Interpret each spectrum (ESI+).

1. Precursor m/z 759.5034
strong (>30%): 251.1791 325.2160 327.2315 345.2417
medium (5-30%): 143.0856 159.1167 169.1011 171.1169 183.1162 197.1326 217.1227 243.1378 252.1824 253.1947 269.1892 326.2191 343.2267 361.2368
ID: Formula candidates: C44H71O10+ (92% of fragment height). The first would be C44H70O10 as [M+H]+. Assuming C44H71O10+: fragments: 361.2368 C22H33O4+, 345.2417 C22H33O3+, 343.2267 C22H31O3+, 327.2315 C22H31O2+, 325.2160 C22H29O2+, 269.1892 C19H25O+, 253.1947 C19H25+, 251.1791 C19H23+, 243.1378 C16H19O2+, 217.1227 C14H17O2+, 197.1326 C15H17+, 183.1162 C14H15+, 171.1169 C13H15+, 169.1011 C13H13+, 159.1167 C12H15+, 143.0856 C11H11+. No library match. Retention time: 5.3 min.

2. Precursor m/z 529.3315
strong (>30%): 124.0428 [C3H10NO2S+]
medium (5-30%): 81.0699 [C6H9+] 93.0699 [C7H9+] 95.0853 [C7H11+] 105.0698 [C8H9+] 107.0856 [C8H11+] 109.1013 [C8H13+] 119.0855 [C9H11+] 121.1014 133.1008 [C10H13+] 145.1012 [C11H13+] 147.1174 [C11H15+] 159.1168 [C12H15+] 335.2376 [C24H31O+] 458.2726 [C27H40NO3S+ loss of H9NO3] 476.2813 [C27H42NO4S+ loss of 2 H2O + NH3] 494.2924 [C27H44NO5S+ loss of H2O + NH3] 512.3041 [C27H46NO6S+ loss of NH3]
ID: Likely formula C27H45NO6S ([M+NH4]+, ion C27H49N2O6S+). Class: Steroids and steroid derivatives. Retention time: 5.5 min.
Structure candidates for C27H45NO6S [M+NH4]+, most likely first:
  CC(CCC(=O)NCCS(C)(=O)=O)C1CCC2C3C(=O)C(O)C4CC(O)CCC4(C)C3CCC12C (in silico), p=0.12
  something else, p=0.88

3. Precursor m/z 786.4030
strong (>30%): 286.0684 [C11H8N7O3+] 357.2782 [C24H37O2+] 358.2817
medium (5-30%): 67.0543 [C5H7+] 81.0698 [C6H9+] 86.0600 [C4H8NO+] 93.0699 [C7H9+] 95.0854 [C7H11+] 98.9839 105.0700 [C8H9+] 107.0855 [C8H11+] 109.1012 [C8H13+] 121.1011 133.1011 [C10H13+] 135.1169 [C10H15+] 161.1326 [C12H17+] 339.2683 [C24H35O+] 448.1198 [C17H18N7O8+]
ID: Tentative composition C38H56N7O11+. This spectrum alone may not be enough to confirm it. Retention time: 7.0 min.

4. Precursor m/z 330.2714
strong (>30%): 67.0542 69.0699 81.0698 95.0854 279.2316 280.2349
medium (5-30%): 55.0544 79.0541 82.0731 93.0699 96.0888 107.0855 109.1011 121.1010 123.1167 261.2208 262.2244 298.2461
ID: Losses from the precursor: CH4O to 298.2461. By mass alone: 123.1167 C9H15+, 109.1011 C8H13+, 107.0855 C8H11+, 95.0854 C7H11+, 93.0699 C7H9+, 81.0698 C6H9+, 79.0541 C6H7+, 69.0699 C5H9+, 67.0542 C5H7+, 55.0544 C4H7+. No formula scored well. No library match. Retention time: 7.1 min.

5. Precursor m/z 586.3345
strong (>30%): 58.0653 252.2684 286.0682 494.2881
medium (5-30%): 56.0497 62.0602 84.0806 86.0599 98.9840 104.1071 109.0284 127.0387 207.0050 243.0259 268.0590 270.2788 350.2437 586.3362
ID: By mass alone: 127.0387 C6H7O3+, 109.0284 C6H5O2+, 104.1071 C5H14NO+, 86.0599 C4H8NO+, 84.0806 C5H10N+, 62.0602 C2H8NO+, 58.0653 C3H8N+, 56.0497 C3H6N+. Possible markers: 84.0806 (lysine or pipecolate immonium). Formula candidates: C31H49NNaO8+ (100% of fragment height). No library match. Retention time: 7.2 min.

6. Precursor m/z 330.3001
strong (>30%): 67.0542 [C5H7+] 69.0698 [C5H9+] 81.0698 [C6H9+] 93.0698 [C7H9+] 95.0854 [C7H11+] 109.1012 [C8H13+] 262.2242 280.2347
medium (5-30%): 55.0544 [C4H7+] 57.0336 [C3H5O+] 75.0440 [C3H7O2+] 79.0542 [C6H7+] 82.0730 83.0855 [C6H11+] 96.0887 97.1009 [C7H13+] 123.1168 [C9H15+] 279.2314
ID: Tentative composition C19H40NO3+. Retention time: 7.6 min.

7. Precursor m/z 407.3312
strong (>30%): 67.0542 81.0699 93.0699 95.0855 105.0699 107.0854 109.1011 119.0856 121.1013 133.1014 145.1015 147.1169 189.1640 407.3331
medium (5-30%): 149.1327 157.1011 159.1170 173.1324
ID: Formula candidates: C29H43O+ (100% of fragment height). Assuming C29H43O+: fragment formulas: 189.1640 C14H21+, 173.1324 C13H17+, 159.1170 C12H15+, 157.1011 C12H13+, 149.1327 C11H17+, 147.1169 C11H15+, 145.1015 C11H13+, 133.1014 C10H13+, 119.0856 C9H11+, 109.1011 C8H13+, 107.0854 C8H11+, 105.0699 C8H9+, 95.0855 C7H11+, 93.0699 C7H9+, 81.0699 C6H9+, 67.0542 C5H7+. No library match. Retention time: 7.9 min.

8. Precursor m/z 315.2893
strong (>30%): 55.0544 [C4H7+] 57.0337 [C3H5O+] 69.0699 [C5H9+] 75.0440 [C3H7O2+] 97.1011 [C7H13+] 121.1011 139.1118 [C9H15O+] 203.1278 259.1900
medium (5-30%): 57.0701 [C4H9+] 67.0543 [C5H7+] 79.0541 [C6H7+] 81.0698 [C6H9+] 83.0856 [C6H11+] 93.0700 [C7H9+] 95.0855 [C7H11+] 97.0647 [C6H9O+] 111.1168 [C8H15+]
ID: Likely formula C19H38O3 ([M+H]+, ion C19H39O3+). Retention time: 8.0 min.

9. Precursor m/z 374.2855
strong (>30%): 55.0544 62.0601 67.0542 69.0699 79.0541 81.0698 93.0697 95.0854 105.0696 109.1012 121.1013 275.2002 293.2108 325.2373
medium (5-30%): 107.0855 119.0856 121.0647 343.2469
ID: By mass alone: 121.0647 C8H9O+, 119.0856 C9H11+, 109.1012 C8H13+, 107.0855 C8H11+, 105.0696 C8H9+, 95.0854 C7H11+, 93.0697 C7H9+, 81.0698 C6H9+, 79.0541 C6H7+, 69.0699 C5H9+, 67.0542 C5H7+, 62.0601 C2H8NO+, 55.0544 C4H7+. No formula scored well. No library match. Retention time: 8.2 min.

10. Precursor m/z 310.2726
strong (>30%): 67.0543 [C5H7+] 69.0699 [C5H9+] 79.0543 [C6H7+] 81.0335 [C5H5O+] 81.0698 [C6H9+] 93.0699 [C7H9+] 278.2191 278.2479 [C18H32NO+ loss of CH4O]
medium (5-30%): 55.0544 [C4H7+] 82.0732 83.0490 [C5H7O+] 95.0491 [C6H7O+] 107.0855 [C8H11+] 110.0601 [C6H8NO+] 151.1112 [C10H15O+] 152.1153 277.2157 292.2630 [C19H34NO+ loss of H2O]
ID: Tentative composition C19H36NO2+. This scan alone may not settle the call. Retention time: 8.3 min.

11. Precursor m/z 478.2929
strong (>30%): 306.2788 [C20H36NO+]
medium (5-30%): 55.0544 [C4H7+] 58.0653 [C3H8N+] 67.0542 [C5H7+] 69.0698 [C5H9+] 81.0698 [C6H9+] 95.0855 [C7H11+] 98.0601 [C5H8NO+]
weak (<5%): 79.0545 83.0853 93.0695 105.0697 123.0441
ID: Likely GP-NAE 18:2, CCCCCC=CCC=CCCCCCCCC(=O)NCCOP(=O)(O)OCC(O)CO or a close isomer (C23H44NO7P, [M+H]+). Retention time: 8.3 min.
Structure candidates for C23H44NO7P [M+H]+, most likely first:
  GP-NAE 18:2, CCCCCC=CCC=CCCCCCCCC(=O)NCCOP(=O)(O)OCC(O)CO, p=0.73
  something else, p=0.27

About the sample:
Organism or sample type: Mus musculus
MS platform: Q Exactive
Study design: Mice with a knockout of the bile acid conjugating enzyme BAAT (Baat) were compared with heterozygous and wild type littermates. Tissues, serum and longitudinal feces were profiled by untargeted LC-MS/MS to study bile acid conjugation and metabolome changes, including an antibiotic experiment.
Material: feces
Genotype: Baat knockout
Extract: 70% methanol
Data set: BAAT knockout mouse metabolome
Tags: Mouse, bile acid, BAAT
